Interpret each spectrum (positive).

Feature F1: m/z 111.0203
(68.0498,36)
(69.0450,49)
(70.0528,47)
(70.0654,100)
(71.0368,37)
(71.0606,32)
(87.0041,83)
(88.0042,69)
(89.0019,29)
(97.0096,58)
Unassigned. Retention 358 s.

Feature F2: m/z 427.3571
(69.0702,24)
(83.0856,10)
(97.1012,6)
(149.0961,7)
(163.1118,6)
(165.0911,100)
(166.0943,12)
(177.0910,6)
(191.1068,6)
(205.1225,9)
Peaks explained: 165.0911 C10H13O2+, 83.0856 C6H11+, 69.0702 C5H9+. Likely formula C29H46O2 ([M+H]+, ion C29H47O2+). Estimated probability 0.84. Retention 348 s.
Chance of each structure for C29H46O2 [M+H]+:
  CC(C)=CCCC(C)=CCCC(C)CCCC1(C)CCc2c(C)c(O)c(C)c(C)c2O1, p=49%
  other, p=51%

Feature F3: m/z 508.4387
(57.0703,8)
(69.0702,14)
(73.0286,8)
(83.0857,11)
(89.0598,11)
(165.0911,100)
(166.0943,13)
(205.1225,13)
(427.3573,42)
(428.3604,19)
Peaks explained: 427.3573 C29H47O2+, 165.0911 C10H13O2+. Likely formula C31H54O4 ([M+NH4]+, ion C31H58NO4+). Class: Prenol lipids. Estimated probability 0.84. Retention 347 s.

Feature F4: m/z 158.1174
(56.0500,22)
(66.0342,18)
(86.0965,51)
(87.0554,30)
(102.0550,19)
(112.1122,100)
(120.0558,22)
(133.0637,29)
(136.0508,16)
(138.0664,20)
Neutral losses: CH2O2 to 112.1122, C4H8 to 102.0550. Likely formula C8H15NO2 ([M+H]+, ion C8H16NO2+). Estimated probability 0.85. Retention 348 s.
Chance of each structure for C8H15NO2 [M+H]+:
  2-methyl-4-(2-methylpropyl)-1,3-oxazolidin-5-one, CC(C)CC1NC(C)OC1=O, p=19%
  other, p=81%

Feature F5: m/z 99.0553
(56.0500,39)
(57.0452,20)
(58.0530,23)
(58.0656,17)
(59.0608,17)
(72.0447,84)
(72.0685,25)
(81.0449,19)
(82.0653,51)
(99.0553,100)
Neutral losses: H2O to 81.0449, HCN to 72.0447, C2H2O to 57.0452, HNCO to 56.0500. Likely formula C4H6N2O ([M+H]+, ion C4H7N2O+). Estimated probability 0.90. Retention 355 s.

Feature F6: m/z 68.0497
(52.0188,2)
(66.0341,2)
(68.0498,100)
Likely formula C4H5N ([M+H]+, ion C4H6N+). Retention 357 s.

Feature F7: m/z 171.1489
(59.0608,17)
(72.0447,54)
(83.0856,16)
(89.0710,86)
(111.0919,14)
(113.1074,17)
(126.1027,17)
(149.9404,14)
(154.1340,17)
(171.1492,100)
Main product ions: 113.1074 C6H13N2+, 111.0919 C6H11N2+, 89.0710 C3H9N2O+, 83.0856 C6H11+, 72.0447 C3H6NO+, 59.0608 C2H7N2+. Likely formula C9H18N2O ([M+H]+, ion C9H19N2O+). Estimated probability 0.88. Retention 349 s.

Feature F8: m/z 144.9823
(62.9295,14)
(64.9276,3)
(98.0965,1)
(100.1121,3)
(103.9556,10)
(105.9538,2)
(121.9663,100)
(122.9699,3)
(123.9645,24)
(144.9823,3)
Likely inorganic or metal-containing ion. Estimated probability 0.80. Retention 351 s.

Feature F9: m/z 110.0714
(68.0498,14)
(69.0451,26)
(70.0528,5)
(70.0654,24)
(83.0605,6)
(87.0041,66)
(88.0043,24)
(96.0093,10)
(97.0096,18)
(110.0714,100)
The ion is C5H8N3+. This scan alone may not settle the call. Retention 348 s.

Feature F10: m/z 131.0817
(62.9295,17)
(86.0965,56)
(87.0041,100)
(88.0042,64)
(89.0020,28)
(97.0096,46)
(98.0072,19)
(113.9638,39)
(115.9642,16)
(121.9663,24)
The ion is C5H11N2O2+. This scan alone may not settle the call. Some main peaks are unassigned, so the spectrum may be mixed. Retention 359 s.

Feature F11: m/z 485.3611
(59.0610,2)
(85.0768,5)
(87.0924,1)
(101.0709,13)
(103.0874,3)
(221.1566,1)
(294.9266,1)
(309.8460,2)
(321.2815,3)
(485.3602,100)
Best ion formula, uncertain: C31H49O4+. This scan alone may not settle the call. Retention 352 s.

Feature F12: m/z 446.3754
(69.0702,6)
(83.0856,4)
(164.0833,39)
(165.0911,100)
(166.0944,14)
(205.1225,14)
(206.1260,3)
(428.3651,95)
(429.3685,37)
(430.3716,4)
Neutral losses: H2O to 428.3651. Formula candidates: C27H48N3O2+ 0.65. The first would be C27H47N3O2 as [M+H]+. If C27H48N3O2+: peaks explained: 428.3651 C27H46N3O+, 205.1225 C13H17O2+, 165.0911 C10H13O2+, 69.0702 C5H9+. Retention 359 s.

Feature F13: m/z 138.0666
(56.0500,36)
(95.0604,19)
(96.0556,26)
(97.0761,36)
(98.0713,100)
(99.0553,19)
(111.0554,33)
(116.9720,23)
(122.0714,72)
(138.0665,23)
Neutral losses: HCN to 111.0554, C2H2O to 96.0556, HNCO to 95.0604. Peaks explained: 111.0554 C5H7N2O+, 56.0500 C3H6N+. Best ion formula, uncertain: C6H8N3O+. Estimated probability 0.74. Retention 350 s.

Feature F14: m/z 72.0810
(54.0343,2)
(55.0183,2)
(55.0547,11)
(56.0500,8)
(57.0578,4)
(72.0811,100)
Neutral losses: NH3 to 55.0547. Likely formula C4H9N ([M+H]+, ion C4H10N+). Estimated probability 0.91. Retention 355 s.
Chance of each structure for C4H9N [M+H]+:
  Pyrrolidine, C1CCNC1, p=26%
  3-Buten-1-amine, C=CCCN, p=8%
  cyclopropyl(methanidyl)azanium, [CH2-][NH2+]C1CC1, p=3%
  other, p=63%

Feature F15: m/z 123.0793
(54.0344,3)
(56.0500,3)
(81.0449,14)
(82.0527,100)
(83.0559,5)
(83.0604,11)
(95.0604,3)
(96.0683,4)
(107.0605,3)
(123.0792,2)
Fragments with one fitting formula: 83.0604 C4H7N2+, 81.0449 C4H5N2+. Retention 356 s.

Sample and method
Source: Mus musculus
Instrument: Q-Exactive
Preparation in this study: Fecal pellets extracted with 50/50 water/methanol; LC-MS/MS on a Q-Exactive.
Treatment: intermittent hypoxia (IHH)
Setting: In chamber
Latitude and longitude as deposited: 32.84 N, 117.26 W
Medium: high-fat diet
Extract: 50/50 water/methanol
Genotype: LDLR knockout
Cage: 2
Material: feces
Dose: 8 weeks
Time: collection 3
Dataset: Mouse Fecal Metabolites
